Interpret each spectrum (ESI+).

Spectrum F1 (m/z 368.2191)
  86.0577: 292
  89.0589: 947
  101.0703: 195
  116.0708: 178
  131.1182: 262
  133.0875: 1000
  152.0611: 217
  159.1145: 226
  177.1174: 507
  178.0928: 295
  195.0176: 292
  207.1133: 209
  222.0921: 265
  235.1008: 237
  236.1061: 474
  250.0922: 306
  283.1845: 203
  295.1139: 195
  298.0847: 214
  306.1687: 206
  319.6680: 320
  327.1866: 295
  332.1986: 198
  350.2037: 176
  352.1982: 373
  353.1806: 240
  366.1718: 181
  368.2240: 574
Precursor loses 2 H2O to 332.1986. Low-mass fragments fit 116.0708 C5H10NO2+, 101.0703 C4H9N2O+, 89.0589 C4H9O2+. Commonly read as 89.0589 (polyethylene glycol unit), though other structures fit. RT = 147 s

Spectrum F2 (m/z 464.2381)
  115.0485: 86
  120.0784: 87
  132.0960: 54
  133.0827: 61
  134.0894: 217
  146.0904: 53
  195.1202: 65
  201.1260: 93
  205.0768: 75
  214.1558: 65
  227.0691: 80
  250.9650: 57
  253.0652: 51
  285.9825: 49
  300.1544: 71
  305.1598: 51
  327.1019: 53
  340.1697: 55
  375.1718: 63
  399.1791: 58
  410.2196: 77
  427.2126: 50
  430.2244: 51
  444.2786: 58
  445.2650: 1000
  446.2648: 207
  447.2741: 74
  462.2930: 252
Low-mass fragments fit 146.0904 C5H12N3O2+, 115.0485 C4H7N2O2+. RT = 149 s

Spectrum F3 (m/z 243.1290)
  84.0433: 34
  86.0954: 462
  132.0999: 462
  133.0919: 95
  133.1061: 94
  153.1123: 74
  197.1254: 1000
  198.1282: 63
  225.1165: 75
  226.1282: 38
Precursor loses CH2O2 to 197.1254. Low-mass fragments fit 86.0954 C5H12N+. Commonly read as 86.0954 (leucine or isoleucine immonium), though other structures fit. RT = 146 s

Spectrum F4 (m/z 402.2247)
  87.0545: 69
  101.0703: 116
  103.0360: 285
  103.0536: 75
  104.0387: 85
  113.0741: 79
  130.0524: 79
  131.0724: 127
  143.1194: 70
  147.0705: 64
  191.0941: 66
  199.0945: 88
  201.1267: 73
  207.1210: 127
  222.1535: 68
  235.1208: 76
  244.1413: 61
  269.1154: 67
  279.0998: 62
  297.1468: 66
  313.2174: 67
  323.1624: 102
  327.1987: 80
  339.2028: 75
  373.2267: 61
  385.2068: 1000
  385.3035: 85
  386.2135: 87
Low-mass fragments fit 143.1194 C7H15N2O+, 101.0703 C4H9N2O+, 87.0545 C3H7N2O+. RT = 147 s

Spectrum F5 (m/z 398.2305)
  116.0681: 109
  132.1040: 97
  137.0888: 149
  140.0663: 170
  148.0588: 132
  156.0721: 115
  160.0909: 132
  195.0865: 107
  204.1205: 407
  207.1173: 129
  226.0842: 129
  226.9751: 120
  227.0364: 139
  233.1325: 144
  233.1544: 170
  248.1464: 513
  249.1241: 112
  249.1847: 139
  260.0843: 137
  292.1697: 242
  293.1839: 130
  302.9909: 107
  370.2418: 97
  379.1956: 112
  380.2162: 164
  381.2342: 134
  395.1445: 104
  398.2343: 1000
Formula candidates: C19H32N3O6+, score 0.09. RT = 145 s

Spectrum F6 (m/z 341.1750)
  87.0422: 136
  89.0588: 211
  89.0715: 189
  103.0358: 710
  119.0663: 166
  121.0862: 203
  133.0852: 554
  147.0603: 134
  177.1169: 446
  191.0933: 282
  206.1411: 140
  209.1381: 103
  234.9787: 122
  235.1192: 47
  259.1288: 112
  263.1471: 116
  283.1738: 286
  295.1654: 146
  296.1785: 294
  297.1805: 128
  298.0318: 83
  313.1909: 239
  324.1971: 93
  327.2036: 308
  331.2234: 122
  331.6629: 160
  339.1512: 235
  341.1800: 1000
Low-mass fragments fit 89.0715 C3H9N2O+, 89.0588 C4H9O2+, 87.0422 C4H7O2+. Commonly read as 89.0588 (polyethylene glycol unit), though other structures fit. RT = 142 s

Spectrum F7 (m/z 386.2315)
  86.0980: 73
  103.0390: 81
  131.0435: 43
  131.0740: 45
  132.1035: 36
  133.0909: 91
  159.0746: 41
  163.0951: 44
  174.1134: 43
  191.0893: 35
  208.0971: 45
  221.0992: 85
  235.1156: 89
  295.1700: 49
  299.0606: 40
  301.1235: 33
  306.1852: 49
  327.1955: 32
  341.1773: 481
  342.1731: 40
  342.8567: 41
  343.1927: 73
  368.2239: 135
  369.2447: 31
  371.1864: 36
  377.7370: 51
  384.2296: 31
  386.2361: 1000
Precursor loses H2O to 368.2239, C3H9NO2 to 295.1700. Low-mass fragments fit 132.1035 C6H14NO2+, 86.0980 C5H12N+. Commonly read as 86.0980 (leucine or isoleucine immonium), though other structures fit. RT = 142 s

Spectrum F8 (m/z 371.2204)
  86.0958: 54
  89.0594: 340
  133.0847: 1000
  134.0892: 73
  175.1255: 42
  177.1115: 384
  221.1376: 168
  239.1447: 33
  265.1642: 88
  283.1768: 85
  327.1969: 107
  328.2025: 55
Low-mass fragments fit 89.0594 C4H9O2+, 86.0958 C5H12N+. Commonly read as 89.0594 (polyethylene glycol unit), though other structures fit. RT = 149 s

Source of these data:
Source: Homo sapiens
Mass spectrometer: maXis
Preparation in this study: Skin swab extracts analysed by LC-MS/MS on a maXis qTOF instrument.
This injection: material: skin swab extract
Data set: skin swabs
Tags: skin swabs, lesions
